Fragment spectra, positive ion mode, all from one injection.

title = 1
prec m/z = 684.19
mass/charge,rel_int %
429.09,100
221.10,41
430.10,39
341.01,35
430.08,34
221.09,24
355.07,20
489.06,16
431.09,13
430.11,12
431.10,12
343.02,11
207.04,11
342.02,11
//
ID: Likely siloxane background ion. This scan alone may not settle the call. Estimated probability 0.93. Elutes at 14.5 min.

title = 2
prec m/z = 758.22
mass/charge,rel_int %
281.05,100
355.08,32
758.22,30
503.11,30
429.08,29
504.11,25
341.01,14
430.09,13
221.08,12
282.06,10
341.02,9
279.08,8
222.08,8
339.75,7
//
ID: Likely siloxane background ion. This scan alone may not settle the call. Estimated probability 0.93. Elutes at 14.8 min.

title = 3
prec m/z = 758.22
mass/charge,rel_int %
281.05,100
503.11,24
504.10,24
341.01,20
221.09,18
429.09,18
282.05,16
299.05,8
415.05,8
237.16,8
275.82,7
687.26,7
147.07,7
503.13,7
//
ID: Likely siloxane background ion. Estimated probability 0.95. Elutes at 14.8 min.

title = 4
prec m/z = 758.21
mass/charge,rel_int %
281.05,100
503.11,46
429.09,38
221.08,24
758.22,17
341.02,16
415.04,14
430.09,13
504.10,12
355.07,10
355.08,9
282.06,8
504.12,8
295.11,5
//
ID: Likely siloxane background ion. Estimated probability 0.95. Elutes at 15.1 min.

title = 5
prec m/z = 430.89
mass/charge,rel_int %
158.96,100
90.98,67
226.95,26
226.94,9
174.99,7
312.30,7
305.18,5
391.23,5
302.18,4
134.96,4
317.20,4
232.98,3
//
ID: Likely salt cluster ion: C3H6O11S2F3Na4+. Estimated probability 0.92. Elutes at 16.5 min.

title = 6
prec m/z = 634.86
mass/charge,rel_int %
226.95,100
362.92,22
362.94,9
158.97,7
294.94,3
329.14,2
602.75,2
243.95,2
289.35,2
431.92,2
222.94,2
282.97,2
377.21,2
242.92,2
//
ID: Likely inorganic or metal-containing ion. Estimated probability 0.80. Elutes at 16.5 min.

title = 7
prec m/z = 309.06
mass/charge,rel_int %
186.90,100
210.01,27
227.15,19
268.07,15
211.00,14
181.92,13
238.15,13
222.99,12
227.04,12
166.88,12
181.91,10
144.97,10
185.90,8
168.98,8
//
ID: Likely inorganic or metal-containing ion. Estimated probability 0.65. Elutes at 16.6 min.

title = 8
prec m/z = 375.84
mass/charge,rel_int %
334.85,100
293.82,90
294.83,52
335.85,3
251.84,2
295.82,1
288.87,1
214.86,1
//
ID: Likely inorganic or metal-containing ion. Estimated probability 0.80. Elutes at 16.6 min.

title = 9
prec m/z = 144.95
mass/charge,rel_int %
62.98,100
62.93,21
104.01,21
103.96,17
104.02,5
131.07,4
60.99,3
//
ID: Likely inorganic or metal-containing ion. Estimated probability 0.80. Elutes at 16.6 min.

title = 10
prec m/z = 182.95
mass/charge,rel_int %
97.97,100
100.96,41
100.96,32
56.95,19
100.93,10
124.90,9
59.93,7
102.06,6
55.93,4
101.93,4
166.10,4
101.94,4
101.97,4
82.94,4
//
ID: Likely inorganic or metal-containing ion. This scan alone may not settle the call. Estimated probability 0.78. Elutes at 16.6 min.

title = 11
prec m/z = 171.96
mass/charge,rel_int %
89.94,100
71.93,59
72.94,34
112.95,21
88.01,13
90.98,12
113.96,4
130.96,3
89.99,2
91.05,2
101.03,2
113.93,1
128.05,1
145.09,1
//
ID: Likely inorganic or metal-containing ion. Estimated probability 0.80. Elutes at 16.7 min.

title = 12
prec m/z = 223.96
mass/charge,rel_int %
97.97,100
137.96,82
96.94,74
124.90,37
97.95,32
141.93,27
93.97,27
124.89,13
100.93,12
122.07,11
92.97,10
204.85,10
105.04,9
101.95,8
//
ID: Likely inorganic or metal-containing ion. Estimated probability 0.80. Elutes at 16.8 min.

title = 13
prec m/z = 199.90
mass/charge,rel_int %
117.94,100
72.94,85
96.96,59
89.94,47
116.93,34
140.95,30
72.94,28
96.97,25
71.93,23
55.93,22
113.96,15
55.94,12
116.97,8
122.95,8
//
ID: Likely inorganic or metal-containing ion. Estimated probability 0.80. Elutes at 16.8 min.

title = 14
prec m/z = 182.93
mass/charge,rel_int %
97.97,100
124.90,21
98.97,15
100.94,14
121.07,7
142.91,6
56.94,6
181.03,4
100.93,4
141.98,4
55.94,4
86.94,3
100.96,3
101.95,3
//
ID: Likely inorganic or metal-containing ion. Estimated probability 0.80. Elutes at 16.9 min.

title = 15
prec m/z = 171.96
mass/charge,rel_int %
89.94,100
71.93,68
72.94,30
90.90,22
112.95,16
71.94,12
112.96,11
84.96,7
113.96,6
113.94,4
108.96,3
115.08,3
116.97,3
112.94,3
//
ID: Likely inorganic or metal-containing ion. Estimated probability 0.80. Elutes at 17.0 min.

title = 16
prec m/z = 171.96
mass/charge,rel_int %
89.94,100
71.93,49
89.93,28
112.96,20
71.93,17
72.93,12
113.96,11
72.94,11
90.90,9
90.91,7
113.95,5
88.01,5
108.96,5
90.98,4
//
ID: Likely inorganic or metal-containing ion. Estimated probability 0.80. Elutes at 17.0 min.

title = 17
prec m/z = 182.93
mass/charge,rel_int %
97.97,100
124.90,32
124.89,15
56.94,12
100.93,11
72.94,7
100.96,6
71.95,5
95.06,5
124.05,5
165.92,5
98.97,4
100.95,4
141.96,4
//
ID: Likely inorganic or metal-containing ion. Estimated probability 0.80. Elutes at 17.2 min.

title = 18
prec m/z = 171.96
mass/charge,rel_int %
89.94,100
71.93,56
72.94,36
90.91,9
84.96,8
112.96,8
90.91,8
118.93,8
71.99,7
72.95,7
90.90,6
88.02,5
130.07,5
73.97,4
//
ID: Likely inorganic or metal-containing ion. Estimated probability 0.80. Elutes at 17.3 min.

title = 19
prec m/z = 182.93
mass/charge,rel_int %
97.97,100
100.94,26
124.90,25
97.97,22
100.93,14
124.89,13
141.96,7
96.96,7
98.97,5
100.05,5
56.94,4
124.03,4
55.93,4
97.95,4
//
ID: Likely inorganic or metal-containing ion. Estimated probability 0.80. Elutes at 17.5 min.

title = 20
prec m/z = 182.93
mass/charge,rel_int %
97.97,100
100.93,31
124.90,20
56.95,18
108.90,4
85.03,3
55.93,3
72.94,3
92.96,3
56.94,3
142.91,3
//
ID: Likely inorganic or metal-containing ion. Estimated probability 0.80. Elutes at 17.7 min.

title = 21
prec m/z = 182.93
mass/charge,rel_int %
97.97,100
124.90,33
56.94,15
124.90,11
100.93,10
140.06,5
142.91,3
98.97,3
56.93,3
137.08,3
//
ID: Likely inorganic or metal-containing ion. Estimated probability 0.80. Elutes at 17.8 min.

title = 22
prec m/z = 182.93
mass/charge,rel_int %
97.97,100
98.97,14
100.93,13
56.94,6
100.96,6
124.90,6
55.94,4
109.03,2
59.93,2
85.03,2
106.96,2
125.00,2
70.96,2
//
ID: Likely inorganic or metal-containing ion. Estimated probability 0.80. Elutes at 18.0 min.

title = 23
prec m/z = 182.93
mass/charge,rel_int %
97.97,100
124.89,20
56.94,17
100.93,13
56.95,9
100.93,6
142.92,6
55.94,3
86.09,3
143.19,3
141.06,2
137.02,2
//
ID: Likely inorganic or metal-containing ion. Estimated probability 0.80. Elutes at 18.3 min.

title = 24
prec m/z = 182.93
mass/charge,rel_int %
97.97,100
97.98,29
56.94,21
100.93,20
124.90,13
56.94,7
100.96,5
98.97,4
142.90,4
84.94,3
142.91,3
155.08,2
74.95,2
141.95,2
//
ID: Likely inorganic or metal-containing ion. Estimated probability 0.80. Elutes at 18.6 min.

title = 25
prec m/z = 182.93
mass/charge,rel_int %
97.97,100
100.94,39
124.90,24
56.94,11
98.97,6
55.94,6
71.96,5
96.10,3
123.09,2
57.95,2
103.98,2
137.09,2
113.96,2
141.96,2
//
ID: Likely inorganic or metal-containing ion. Estimated probability 0.80. Elutes at 18.6 min.

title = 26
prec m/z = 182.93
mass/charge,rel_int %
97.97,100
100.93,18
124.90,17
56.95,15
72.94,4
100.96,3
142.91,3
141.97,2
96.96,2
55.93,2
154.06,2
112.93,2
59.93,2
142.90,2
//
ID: Likely inorganic or metal-containing ion. Estimated probability 0.80. Elutes at 18.9 min.

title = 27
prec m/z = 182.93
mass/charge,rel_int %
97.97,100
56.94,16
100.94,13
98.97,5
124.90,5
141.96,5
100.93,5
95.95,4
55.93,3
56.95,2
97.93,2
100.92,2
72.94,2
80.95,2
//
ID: Likely inorganic or metal-containing ion. Estimated probability 0.80. Elutes at 18.9 min.

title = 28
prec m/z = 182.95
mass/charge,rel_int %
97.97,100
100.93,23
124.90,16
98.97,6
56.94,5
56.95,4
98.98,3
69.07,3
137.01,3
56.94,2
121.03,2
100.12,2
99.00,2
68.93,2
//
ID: Likely inorganic or metal-containing ion. Estimated probability 0.80. Elutes at 19.1 min.

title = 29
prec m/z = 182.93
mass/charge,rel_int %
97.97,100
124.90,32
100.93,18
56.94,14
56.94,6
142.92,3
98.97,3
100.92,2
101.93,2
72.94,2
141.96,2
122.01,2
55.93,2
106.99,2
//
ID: Likely inorganic or metal-containing ion. Estimated probability 0.80. Elutes at 19.4 min.

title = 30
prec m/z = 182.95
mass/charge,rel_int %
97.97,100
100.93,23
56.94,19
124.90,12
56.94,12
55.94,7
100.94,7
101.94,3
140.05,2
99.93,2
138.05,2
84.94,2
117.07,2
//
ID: Likely inorganic or metal-containing ion. Estimated probability 0.80. Elutes at 19.7 min.

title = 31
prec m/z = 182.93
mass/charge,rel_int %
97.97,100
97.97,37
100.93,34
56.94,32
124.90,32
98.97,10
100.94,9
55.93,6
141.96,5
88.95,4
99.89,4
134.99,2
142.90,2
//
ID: Likely inorganic or metal-containing ion. Estimated probability 0.80. Elutes at 20.0 min.

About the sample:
Source given for the study: cover crops
Preparation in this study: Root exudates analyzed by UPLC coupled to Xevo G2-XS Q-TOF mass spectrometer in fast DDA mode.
Material: root exudate
Data set: CoverCrop RootExudates LCMS/MS DDA
Tags: cover crops
MassIVE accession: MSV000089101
